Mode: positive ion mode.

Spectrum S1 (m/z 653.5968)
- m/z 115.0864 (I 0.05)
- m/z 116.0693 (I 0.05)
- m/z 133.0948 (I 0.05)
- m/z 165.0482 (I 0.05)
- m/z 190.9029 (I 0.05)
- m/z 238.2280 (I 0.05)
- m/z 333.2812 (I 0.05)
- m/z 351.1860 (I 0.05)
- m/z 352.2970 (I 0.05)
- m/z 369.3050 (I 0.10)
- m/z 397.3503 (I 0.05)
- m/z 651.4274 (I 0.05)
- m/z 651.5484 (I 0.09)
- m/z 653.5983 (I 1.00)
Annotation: By mass alone: 115.0864 C5H11N2O+. Retention 10.5 min.

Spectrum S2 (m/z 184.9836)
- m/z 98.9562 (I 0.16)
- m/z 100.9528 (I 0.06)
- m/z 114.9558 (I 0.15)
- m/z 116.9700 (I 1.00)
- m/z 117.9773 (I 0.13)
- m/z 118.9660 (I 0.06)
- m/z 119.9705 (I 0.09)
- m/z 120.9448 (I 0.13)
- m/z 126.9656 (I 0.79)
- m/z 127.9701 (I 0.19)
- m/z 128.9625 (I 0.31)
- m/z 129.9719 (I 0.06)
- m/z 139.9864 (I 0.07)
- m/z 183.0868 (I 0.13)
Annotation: Reads as inorganic or metal-containing ion. Retention 11.3 min.

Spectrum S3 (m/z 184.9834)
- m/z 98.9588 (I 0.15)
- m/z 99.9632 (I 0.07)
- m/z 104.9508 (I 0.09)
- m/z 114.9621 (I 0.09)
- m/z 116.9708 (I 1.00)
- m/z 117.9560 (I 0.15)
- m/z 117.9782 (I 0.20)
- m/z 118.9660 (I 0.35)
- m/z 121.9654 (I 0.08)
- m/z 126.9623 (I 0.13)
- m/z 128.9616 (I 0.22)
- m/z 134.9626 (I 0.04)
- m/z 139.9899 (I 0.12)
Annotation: Reads as inorganic or metal-containing ion. Retention 11.4 min.

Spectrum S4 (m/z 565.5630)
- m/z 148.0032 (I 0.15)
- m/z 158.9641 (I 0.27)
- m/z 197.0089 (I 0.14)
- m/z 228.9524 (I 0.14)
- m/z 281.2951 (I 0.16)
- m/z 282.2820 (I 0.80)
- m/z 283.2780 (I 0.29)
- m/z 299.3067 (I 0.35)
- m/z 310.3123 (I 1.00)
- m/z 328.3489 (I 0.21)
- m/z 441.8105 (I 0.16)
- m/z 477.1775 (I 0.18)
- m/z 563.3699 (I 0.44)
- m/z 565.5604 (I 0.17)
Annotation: Ion formula C36H73N2O2+; adduct and structure open. This scan alone may not settle the call. Much of the strong signal is not assigned to this ion. Retention 11.5 min.

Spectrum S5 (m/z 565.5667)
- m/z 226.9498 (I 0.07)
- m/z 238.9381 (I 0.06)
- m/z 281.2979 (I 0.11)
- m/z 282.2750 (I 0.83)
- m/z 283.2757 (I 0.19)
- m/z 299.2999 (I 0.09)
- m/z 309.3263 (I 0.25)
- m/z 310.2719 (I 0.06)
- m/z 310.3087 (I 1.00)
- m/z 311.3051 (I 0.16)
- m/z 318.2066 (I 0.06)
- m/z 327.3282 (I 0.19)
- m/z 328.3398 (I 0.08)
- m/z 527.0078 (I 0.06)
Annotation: [M+H]+ of C36H72N2O2; a weak lead is N-[2-(hexadecanoylamino)ethyl]octadecanamide, CCCCCCCCCCCCCCCCCC(=O)NCCNC(=O)CCCCCCCCCCCCCCC or something close to it. This scan alone may not settle the call. Retention 11.5 min.
Peak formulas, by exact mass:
- 309.3263: C20H41N2+
- 310.2719: C19H36NO2+
- 310.3087: C20H40NO+
- 311.3051: C19H39N2O+
- 327.3282: C21H43O2+
Structure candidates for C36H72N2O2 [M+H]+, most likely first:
- N-[2-(hexadecanoylamino)ethyl]octadecanamide, CCCCCCCCCCCCCCCCCC(=O)NCCNC(=O)CCCCCCCCCCCCCCC (0.61)
- not listed (0.39)

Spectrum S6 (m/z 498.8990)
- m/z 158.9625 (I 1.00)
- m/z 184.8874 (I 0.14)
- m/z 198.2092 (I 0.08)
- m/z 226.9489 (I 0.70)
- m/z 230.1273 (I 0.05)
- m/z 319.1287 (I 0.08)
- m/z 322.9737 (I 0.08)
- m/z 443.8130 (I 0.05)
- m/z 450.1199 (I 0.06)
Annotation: Reads as inorganic or metal-containing ion. Retention 12.2 min.

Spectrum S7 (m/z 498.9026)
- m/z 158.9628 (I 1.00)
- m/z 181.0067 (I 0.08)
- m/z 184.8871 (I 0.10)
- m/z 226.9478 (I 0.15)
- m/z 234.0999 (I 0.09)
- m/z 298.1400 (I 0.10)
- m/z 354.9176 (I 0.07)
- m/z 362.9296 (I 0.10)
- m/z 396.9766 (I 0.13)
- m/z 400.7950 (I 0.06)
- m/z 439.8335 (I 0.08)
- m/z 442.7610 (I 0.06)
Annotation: Reads as inorganic or metal-containing ion. This scan alone may not settle the call. Retention 12.2 min.

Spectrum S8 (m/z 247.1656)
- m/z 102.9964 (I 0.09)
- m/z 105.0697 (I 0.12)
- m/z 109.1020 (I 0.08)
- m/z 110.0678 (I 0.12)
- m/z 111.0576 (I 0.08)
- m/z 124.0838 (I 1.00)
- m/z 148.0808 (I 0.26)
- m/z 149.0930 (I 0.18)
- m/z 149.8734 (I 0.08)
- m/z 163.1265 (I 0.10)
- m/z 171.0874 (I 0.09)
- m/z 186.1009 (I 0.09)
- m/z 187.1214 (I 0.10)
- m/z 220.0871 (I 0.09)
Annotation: Ion formula C12H19N6+; adduct and structure open. This scan alone may not settle the call. Much of the strong signal is not assigned to this ion. Retention 12.3 min.

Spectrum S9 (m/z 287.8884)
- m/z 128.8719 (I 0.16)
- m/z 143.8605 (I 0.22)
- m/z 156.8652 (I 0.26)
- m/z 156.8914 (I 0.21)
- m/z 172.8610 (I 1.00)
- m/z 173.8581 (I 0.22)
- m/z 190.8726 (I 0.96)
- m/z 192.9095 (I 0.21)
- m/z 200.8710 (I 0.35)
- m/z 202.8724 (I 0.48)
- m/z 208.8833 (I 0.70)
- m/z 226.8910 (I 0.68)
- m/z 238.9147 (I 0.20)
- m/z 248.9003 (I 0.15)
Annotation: Ion formula probably C4H5Cl2KNO5S+. This scan alone may not settle the call. Much of the strong signal is not assigned to this ion. Retention 12.5 min.

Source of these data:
Organism or sample type: Trachymyrmex septentrionalis fungus garden (with Leucoagaricus fungus)
MS platform: maXis
Method: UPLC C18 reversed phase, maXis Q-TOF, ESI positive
Latitude and longitude as deposited: 34.92 N, 79.35 W
Health: healthy
Material: fungus garden
Setting: North Carolina (colony collection site)
Extract: dichloromethane-methanol 2:1
Dataset: Fungus-growing T. septentrionalis Gardens Extracts LC-MS/MS
Tags: Trachymyrmex septentrionalis
